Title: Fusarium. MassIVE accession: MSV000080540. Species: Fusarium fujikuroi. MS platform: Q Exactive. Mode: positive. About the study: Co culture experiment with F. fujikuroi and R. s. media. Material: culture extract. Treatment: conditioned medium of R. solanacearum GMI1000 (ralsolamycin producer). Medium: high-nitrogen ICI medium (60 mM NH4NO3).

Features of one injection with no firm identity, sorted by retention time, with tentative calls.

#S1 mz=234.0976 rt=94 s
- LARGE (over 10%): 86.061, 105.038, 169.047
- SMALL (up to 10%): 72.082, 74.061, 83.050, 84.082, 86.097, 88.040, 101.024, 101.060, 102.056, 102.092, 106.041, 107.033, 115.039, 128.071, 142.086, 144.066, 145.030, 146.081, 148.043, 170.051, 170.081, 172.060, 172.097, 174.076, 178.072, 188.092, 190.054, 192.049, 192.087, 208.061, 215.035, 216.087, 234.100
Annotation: Small ions: 146.081 C6H12NO3+, 102.056 C4H8NO2+, 86.097 C5H12N+, 86.061 C4H8NO+, 83.050 C5H7O+.

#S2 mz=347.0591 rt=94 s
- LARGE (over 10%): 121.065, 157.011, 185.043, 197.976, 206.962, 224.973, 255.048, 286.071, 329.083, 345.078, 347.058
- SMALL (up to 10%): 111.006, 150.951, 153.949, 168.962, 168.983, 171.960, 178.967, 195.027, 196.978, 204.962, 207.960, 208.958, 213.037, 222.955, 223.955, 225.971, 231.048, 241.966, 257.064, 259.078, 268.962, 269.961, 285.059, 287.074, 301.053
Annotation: Best ion formula, uncertain: C11H16NaO11+. A better scan would help confirm this.

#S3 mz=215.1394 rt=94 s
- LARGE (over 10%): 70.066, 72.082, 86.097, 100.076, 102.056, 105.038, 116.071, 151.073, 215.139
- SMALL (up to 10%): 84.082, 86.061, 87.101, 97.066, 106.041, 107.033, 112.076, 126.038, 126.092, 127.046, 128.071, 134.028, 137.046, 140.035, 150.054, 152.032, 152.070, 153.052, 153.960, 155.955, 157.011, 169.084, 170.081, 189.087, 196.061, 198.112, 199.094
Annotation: C10H19N2O3+; most likely C10H18N2O3 as [M+H]+. No structure assigned. Class: Carboxylic acids and derivatives.
Assigned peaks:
- 215.139 = precursor
- 198.112 = C10H16NO3+ loss of NH3
- 170.081 = C8H12NO3+ loss of C2H7N
- 152.070 = C8H10NO2+ loss of C2H9NO
- 128.071 = C6H10NO2+ loss of C4H9NO
- 116.071 = C5H10NO2+ loss of C5H9NO
- 112.076 = C6H10NO+ loss of C4H9NO2
- 102.056 = C4H8NO2+ loss of C6H11NO
- 100.076 = C5H10NO+ loss of C5H9NO2
- 97.066 = C6H9O+ loss of C4H10N2O2
- 86.097 = C5H12N+ loss of C5H7NO3
- 86.061 = C4H8NO+ loss of C6H11NO2
- 72.082 = C4H10N+ loss of C6H9NO3
- 70.066 = C4H8N+ loss of C6H11NO3

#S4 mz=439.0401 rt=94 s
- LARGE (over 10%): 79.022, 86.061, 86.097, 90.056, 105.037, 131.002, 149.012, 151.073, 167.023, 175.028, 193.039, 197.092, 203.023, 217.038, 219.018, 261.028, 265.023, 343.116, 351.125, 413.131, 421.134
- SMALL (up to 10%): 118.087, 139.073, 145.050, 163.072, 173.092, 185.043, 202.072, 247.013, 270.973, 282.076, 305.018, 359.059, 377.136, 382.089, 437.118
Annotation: Small ions: 118.087 C5H12NO2+, 90.056 C3H8NO2+, 86.097 C5H12N+, 86.061 C4H8NO+.

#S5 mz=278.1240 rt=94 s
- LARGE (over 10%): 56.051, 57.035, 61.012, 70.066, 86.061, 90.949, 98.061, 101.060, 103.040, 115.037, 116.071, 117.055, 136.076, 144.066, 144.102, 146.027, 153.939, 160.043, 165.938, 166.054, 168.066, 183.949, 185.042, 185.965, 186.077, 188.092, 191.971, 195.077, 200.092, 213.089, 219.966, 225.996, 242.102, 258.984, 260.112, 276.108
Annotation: Losses from the precursor: C6H10O5 to 116.071, C6H12O6 to 98.061. Small ions: 144.102 C7H14NO2+, 144.066 C6H10NO3+, 117.055 C5H9O3+, 116.071 C5H10NO2+, 103.040 C4H7O3+, 101.060 C5H9O2+, 98.061 C5H8NO+, 86.061 C4H8NO+.

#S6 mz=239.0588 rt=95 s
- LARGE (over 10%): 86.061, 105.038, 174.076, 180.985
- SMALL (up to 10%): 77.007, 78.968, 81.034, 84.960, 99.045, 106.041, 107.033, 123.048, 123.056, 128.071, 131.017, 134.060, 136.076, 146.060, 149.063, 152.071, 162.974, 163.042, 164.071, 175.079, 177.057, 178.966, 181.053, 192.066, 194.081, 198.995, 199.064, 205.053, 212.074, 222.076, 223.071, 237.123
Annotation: Small ions: 86.061 C4H8NO+. Formula candidates: C9H11N4O2S+ (54% of fragment height).

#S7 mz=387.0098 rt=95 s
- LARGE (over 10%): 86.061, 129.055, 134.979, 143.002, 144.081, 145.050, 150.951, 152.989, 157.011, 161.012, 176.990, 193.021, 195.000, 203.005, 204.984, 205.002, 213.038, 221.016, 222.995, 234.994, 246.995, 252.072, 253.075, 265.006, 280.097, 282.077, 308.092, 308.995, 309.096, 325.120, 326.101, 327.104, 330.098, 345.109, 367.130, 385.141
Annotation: Small ions: 144.081 C10H10N+, 129.055 C6H9O3+, 86.061 C4H8NO+.

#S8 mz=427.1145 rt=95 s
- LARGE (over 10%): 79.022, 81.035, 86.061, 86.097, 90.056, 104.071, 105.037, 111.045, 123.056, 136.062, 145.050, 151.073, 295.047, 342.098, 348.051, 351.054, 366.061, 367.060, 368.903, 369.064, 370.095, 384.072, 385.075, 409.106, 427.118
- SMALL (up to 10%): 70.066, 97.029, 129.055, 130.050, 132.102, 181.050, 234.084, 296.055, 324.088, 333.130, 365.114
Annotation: Losses from the precursor: H2O to 409.106. Small ions: 136.062 C5H6N5+, 132.102 C6H14NO2+, 130.050 C5H8NO3+, 129.055 C6H9O3+, 123.056 C6H7N2O+, 111.045 C6H7O2+, 104.071 C4H10NO2+, 97.029 C5H5O2+, 86.097 C5H12N+, 86.061 C4H8NO+. Commonly read as 86.097 (leucine or isoleucine immonium), though other structures fit.

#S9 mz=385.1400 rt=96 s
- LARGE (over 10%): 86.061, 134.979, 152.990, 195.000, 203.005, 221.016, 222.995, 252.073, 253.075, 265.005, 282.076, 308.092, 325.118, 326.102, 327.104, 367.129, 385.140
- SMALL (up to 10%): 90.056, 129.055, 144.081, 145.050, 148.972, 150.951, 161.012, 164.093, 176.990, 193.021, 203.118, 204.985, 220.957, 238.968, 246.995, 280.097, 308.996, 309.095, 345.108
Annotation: Best ion formula, uncertain: C20H21N2O6+.

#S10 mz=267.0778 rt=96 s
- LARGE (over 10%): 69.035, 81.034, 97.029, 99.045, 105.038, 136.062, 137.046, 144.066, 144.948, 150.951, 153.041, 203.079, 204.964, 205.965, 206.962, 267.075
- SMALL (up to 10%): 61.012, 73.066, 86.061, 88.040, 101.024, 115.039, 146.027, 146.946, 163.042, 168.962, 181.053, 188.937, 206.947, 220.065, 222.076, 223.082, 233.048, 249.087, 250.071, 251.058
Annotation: Small ions: 144.066 C6H10NO3+, 137.046 C5H5N4O+, 136.062 C5H6N5+, 115.039 C5H7O3+, 101.024 C4H5O3+, 99.045 C5H7O2+, 97.029 C5H5O2+, 88.040 C3H6NO2+, 86.061 C4H8NO+, 81.034 C5H5O+. Commonly read as 136.062 (protonated adenine), though other structures fit.

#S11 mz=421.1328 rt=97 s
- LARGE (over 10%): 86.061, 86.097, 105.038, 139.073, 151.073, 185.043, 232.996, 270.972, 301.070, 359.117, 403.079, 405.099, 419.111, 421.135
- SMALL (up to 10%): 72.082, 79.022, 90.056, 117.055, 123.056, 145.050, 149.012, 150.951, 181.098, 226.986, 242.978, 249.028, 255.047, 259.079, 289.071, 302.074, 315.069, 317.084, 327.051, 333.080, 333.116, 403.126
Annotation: Small ions: 123.056 C6H7N2O+, 117.055 C5H9O3+, 90.056 C3H8NO2+, 86.097 C5H12N+, 86.061 C4H8NO+, 72.082 C4H10N+. Commonly read as 86.097 (leucine or isoleucine immonium), though other structures fit.

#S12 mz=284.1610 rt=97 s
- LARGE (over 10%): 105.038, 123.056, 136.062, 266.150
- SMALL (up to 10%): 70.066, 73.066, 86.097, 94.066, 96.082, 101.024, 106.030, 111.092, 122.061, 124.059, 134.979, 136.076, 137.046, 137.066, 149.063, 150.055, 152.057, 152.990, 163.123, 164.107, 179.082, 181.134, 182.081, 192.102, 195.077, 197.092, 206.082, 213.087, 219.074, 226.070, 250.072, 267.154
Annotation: Formula candidates: C13H22N3O4+ (58% of fragment height). If right, neutral C13H21N3O4, [M+H]+. Assuming C13H22N3O4+: peaks explained: 266.150 C13H20N3O3+, 197.092 C9H13N2O3+, 182.081 C9H12NO3+, 123.056 C6H7N2O+, 122.061 C7H8NO+, 73.066 C4H9O+.

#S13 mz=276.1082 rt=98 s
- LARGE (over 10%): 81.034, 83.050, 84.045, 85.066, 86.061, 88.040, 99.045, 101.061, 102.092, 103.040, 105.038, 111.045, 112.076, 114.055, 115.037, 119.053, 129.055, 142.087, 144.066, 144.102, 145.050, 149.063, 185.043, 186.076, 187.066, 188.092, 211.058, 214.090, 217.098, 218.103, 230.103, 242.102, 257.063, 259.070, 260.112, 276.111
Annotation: Best ion formula, uncertain: C11H18NO7+. May be an in-source fragment.

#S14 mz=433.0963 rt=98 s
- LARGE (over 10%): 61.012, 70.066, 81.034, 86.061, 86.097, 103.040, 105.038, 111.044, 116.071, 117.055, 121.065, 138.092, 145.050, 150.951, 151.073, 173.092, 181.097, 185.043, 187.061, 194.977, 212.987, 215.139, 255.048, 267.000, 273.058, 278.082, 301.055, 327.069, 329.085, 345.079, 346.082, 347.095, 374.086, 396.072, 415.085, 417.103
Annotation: Losses from the precursor: C5H8O4 to 301.055. Small ions: 173.092 C7H13N2O3+, 145.050 C6H9O4+, 138.092 C8H12NO+, 121.065 C8H9O+, 117.055 C5H9O3+, 116.071 C5H10NO2+, 111.044 C6H7O2+, 103.040 C4H7O3+, 86.097 C5H12N+, 86.061 C4H8NO+, 81.034 C5H5O+. Commonly read as 86.097 (leucine or isoleucine immonium), though other structures fit.

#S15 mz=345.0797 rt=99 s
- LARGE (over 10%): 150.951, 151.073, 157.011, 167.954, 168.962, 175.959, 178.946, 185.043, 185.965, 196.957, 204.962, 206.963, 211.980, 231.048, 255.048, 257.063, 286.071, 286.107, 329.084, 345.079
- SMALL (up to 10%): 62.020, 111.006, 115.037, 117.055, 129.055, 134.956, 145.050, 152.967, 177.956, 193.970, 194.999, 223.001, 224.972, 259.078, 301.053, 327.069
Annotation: Small ions: 145.050 C6H9O4+, 129.055 C6H9O3+, 117.055 C5H9O3+.

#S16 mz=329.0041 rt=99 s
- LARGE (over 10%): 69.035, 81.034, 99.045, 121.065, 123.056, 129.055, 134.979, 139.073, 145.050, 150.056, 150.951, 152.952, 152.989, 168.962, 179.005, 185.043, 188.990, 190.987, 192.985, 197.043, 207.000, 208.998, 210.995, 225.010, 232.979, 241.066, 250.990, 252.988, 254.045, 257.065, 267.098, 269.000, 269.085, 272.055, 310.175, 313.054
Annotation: Small ions: 123.056 C6H7N2O+, 121.065 C8H9O+, 99.045 C5H7O2+, 81.034 C5H5O+.
